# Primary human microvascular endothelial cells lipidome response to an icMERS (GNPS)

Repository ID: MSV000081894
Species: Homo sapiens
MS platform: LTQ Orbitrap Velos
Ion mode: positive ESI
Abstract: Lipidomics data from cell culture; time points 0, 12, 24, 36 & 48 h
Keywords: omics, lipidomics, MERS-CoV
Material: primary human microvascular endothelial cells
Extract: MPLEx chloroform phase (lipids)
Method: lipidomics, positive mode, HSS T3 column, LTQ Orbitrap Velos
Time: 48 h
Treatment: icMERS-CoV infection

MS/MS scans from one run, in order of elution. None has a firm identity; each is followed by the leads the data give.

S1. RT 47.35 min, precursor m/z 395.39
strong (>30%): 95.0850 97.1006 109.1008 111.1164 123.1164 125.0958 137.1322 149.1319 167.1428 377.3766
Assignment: By mass alone: 167.1428 C11H19O+, 149.1319 C11H17+, 137.1322 C10H17+, 123.1164 C9H15+, 111.1164 C8H15+, 109.1008 C8H13+, 97.1006 C7H13+, 95.0850 C7H11+.

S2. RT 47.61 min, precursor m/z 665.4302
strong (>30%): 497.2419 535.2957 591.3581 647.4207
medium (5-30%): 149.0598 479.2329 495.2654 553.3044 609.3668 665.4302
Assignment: Unknown.

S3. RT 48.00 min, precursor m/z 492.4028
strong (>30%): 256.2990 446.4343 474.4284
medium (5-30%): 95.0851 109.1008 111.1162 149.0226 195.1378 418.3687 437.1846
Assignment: By mass alone: 111.1162 C8H15+, 109.1008 C8H13+, 95.0851 C7H11+.

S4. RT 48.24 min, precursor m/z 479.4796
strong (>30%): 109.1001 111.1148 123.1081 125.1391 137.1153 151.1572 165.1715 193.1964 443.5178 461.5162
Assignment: By mass alone: 109.1001 C8H13+.

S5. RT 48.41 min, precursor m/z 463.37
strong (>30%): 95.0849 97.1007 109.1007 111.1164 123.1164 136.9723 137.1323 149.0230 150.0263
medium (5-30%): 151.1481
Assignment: By mass alone: 151.1481 C11H19+, 137.1323 C10H17+, 123.1164 C9H15+, 111.1164 C8H15+, 109.1007 C8H13+, 97.1007 C7H13+, 95.0849 C7H11+.

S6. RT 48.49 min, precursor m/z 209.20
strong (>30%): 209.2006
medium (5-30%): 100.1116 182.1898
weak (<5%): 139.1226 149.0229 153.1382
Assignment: By mass alone: 153.1382 C9H17N2+, 139.1226 C8H15N2+, 100.1116 C6H14N+.

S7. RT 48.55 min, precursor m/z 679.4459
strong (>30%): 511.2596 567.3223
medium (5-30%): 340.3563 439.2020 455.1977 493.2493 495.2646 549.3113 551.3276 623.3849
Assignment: No confident match or formula.

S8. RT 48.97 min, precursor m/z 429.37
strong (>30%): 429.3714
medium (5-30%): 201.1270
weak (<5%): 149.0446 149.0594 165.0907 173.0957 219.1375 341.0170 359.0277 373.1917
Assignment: Not annotated.

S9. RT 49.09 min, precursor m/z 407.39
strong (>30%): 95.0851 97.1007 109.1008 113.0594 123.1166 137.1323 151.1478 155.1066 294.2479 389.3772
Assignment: By mass alone: 155.1066 C9H15O2+, 151.1478 C11H19+, 137.1323 C10H17+, 123.1166 C9H15+, 109.1008 C8H13+, 97.1007 C7H13+, 95.0851 C7H11+.

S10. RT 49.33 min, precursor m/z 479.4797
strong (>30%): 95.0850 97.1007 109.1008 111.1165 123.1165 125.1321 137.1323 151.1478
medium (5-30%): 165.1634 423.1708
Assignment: By mass alone: 165.1634 C12H21+, 151.1478 C11H19+, 137.1323 C10H17+, 125.1321 C9H17+, 123.1165 C9H15+, 111.1165 C8H15+, 109.1008 C8H13+, 97.1007 C7H13+, 95.0850 C7H11+.

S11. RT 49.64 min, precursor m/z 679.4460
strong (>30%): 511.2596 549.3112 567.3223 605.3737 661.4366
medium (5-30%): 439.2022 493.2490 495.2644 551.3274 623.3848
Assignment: No annotation.

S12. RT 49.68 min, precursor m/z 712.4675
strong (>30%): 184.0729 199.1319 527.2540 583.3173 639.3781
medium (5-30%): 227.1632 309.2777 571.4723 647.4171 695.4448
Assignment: Unknown.

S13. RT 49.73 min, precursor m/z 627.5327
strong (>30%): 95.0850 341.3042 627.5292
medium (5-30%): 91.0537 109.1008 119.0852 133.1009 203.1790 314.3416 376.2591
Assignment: By mass alone: 133.1009 C10H13+, 119.0852 C9H11+, 109.1008 C8H13+, 95.0850 C7H11+, 91.0537 C7H7+.

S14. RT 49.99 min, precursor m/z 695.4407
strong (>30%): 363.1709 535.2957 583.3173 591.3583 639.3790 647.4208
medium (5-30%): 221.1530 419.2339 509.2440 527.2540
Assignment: No confident match or formula.

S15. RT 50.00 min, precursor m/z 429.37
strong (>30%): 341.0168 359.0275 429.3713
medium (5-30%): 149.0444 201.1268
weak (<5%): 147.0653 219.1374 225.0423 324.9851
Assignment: Likely siloxane background ion.

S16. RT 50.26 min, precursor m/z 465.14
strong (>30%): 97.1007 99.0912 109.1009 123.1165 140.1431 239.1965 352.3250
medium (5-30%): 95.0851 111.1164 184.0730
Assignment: By mass alone: 140.1431 C9H18N+, 123.1165 C9H15+, 111.1164 C8H15+, 109.1009 C8H13+, 99.0912 C5H11N2+, 97.1007 C7H13+, 95.0851 C7H11+.

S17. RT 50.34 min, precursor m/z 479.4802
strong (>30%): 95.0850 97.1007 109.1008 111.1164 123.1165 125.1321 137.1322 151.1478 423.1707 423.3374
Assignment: By mass alone: 151.1478 C11H19+, 137.1322 C10H17+, 125.1321 C9H17+, 123.1165 C9H15+, 111.1164 C8H15+, 109.1008 C8H13+, 97.1007 C7H13+, 95.0850 C7H11+.

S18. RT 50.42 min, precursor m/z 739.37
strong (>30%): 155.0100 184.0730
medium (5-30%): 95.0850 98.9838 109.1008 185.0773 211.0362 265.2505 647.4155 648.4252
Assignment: By mass alone: 109.1008 C8H13+, 95.0850 C7H11+.

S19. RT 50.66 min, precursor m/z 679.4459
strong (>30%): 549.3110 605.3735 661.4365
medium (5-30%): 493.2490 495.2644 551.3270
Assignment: Not annotated.

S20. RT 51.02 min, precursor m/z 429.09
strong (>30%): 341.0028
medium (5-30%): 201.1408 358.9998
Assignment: Likely siloxane background ion. This scan alone may not settle the call.

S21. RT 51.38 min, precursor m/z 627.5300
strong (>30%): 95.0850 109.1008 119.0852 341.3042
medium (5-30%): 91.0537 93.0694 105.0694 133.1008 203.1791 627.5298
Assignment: By mass alone: 133.1008 C10H13+, 119.0852 C9H11+, 109.1008 C8H13+, 105.0694 C8H9+, 95.0850 C7H11+, 93.0694 C7H9+, 91.0537 C7H7+.

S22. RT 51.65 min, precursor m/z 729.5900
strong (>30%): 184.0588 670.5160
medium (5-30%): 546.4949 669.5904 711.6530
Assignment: Unassigned.

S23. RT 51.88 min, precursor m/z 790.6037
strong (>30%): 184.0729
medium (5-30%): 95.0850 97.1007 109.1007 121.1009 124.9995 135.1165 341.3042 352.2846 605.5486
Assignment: By mass alone: 135.1165 C10H15+, 121.1009 C9H13+, 109.1007 C8H13+, 97.1007 C7H13+, 95.0850 C7H11+.

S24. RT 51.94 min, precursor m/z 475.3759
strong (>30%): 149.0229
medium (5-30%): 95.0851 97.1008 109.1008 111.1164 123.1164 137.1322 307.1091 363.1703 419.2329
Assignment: By mass alone: 137.1322 C10H17+, 123.1164 C9H15+, 111.1164 C8H15+, 109.1008 C8H13+, 97.1008 C7H13+, 95.0851 C7H11+.

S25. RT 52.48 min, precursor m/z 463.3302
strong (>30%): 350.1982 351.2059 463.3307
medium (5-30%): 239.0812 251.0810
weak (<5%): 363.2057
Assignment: Unknown.

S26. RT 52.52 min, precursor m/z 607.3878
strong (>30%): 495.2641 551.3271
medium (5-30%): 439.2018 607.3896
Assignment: No annotation.

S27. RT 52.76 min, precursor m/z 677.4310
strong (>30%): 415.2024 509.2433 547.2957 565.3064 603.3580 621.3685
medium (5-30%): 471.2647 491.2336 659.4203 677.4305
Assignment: Unassigned.

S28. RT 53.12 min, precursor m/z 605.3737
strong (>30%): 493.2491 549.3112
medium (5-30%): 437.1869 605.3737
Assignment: No annotation.

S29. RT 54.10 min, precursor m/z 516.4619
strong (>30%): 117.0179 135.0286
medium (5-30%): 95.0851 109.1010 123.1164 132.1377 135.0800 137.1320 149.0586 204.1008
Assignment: By mass alone: 137.1320 C10H17+, 132.1377 C7H18NO+, 123.1164 C9H15+, 109.1010 C8H13+, 95.0851 C7H11+.

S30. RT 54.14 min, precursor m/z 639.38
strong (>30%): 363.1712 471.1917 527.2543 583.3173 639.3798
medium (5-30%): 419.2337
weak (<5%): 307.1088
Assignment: No confident match or formula.
